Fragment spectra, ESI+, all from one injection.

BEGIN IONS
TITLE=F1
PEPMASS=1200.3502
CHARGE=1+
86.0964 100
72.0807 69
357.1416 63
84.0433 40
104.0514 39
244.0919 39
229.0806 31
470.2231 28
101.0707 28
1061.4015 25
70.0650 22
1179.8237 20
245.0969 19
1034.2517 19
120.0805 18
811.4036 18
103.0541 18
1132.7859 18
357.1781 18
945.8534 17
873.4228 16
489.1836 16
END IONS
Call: Fragments with one fitting formula: 120.0805 C8H10N+, 103.0541 C8H7+, 101.0707 C4H9N2O+, 86.0964 C5H12N+, 72.0807 C4H10N+, 70.0650 C4H8N+. Retention 13.2 min.

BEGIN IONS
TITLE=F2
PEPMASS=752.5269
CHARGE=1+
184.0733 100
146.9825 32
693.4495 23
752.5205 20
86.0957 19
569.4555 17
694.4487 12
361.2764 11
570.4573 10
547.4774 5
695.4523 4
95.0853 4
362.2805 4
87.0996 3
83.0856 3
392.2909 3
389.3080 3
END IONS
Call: Ion formula probably C42H75NO8P+. Estimated probability 0.50. Retention 17.7 min.
Peak assignments: 86.0957 C5H12N+; 184.0733 C5H15NO4P+; 361.2764 C26H35N+•; 693.4495 C39H66O8P+ (loss of C3H9N); 752.5205 precursor

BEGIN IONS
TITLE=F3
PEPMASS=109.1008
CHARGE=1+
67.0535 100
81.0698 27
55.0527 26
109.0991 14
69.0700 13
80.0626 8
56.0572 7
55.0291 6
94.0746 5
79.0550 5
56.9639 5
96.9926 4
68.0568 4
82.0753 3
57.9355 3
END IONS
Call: Precursor loses C2H4 to 81.0698, C3H6 to 67.0535. Fragments with one fitting formula: 81.0698 C6H9+, 69.0700 C5H9+, 67.0535 C5H7+. Retention 9.9 min.

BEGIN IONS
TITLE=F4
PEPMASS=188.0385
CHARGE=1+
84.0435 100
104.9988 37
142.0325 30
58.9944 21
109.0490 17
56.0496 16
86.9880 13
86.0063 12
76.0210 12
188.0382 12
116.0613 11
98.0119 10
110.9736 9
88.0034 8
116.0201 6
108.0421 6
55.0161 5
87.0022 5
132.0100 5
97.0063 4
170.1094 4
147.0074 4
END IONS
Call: Precursor loses CH2O2 to 142.0325, C5H7NO3 to 58.9944. Fragments with one fitting formula: 109.0490 C3H9O4+, 56.0496 C3H6N+. Retention 6.7 min.

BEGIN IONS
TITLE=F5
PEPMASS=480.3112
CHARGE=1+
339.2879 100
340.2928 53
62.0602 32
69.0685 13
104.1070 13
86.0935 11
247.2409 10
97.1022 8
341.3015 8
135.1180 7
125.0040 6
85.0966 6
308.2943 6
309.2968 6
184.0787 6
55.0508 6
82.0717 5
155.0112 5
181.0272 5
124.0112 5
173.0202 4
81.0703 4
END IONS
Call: The ion is C23H47NO7P+. Class: Glycerophospholipids. This scan alone may not settle the call. Estimated probability 0.98. Retention 17.6 min.
Peak assignments: 62.0602 C2H8NO+; 104.1070 C5H14NO+; 173.0202 C3H10O6P+; 247.2409 C18H31+; 308.2943 C20H38NO+; 339.2879 C21H39O3+

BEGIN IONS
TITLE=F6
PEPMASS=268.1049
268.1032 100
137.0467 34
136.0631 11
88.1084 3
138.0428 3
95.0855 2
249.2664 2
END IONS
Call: [M+H]+ of C10H13N5O4; best candidate, uncertain: Adenosine, Nc1ncnc2c1ncn2C1OC(CO)C(O)C1O. Class: Purine nucleosides. Estimated probability 0.60. Retention 4.3 min.
Structure candidates for C10H13N5O4 [M+H]+, most likely first: Adenosine, Nc1ncnc2c1ncn2C1OC(CO)C(O)C1O, p=60%; 2'-Deoxyguanosine, N=c1nc(O)c2ncn(C3CC(O)C(CO)O3)c2[nH]1, p=3%; something else, p=37%
Peak assignments: 95.0855 C7H11+; 136.0631 C7H8N2O+•; 137.0467 C7H7NO2+•; 268.1032 precursor

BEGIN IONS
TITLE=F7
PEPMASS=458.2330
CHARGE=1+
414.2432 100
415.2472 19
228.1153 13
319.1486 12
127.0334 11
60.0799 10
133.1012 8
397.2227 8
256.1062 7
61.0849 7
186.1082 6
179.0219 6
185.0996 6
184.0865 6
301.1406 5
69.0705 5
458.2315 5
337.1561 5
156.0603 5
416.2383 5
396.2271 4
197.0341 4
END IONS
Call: Fragments with one fitting formula: 133.1012 C10H13+, 69.0705 C5H9+. Retention 9.5 min.

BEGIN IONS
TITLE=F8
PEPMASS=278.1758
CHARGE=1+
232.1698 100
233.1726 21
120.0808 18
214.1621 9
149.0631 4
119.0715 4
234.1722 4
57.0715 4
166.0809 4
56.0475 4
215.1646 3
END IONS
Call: Precursor loses CH2O2 to 232.1698. Formula candidates: C16H24NO3+, score 0.86. Top candidate: [M+H]+ of C16H23NO3. If C16H24NO3+: fragment formulas: 232.1698 C15H22NO+, 120.0808 C8H10N+. Retention 11.3 min.

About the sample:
Species named by the depositors: Homo sapiens
Acquired on: 6545 Q-TOF LC/MS
Preparation in this study: 5 million A549 cells extracted with cold methanol/water, lyophilized, redissolved in acetonitrile/water; Agilent 1290 UHPLC with Poroshell 120 SB-C18 column, Agilent 6545 Q-TOF.
Data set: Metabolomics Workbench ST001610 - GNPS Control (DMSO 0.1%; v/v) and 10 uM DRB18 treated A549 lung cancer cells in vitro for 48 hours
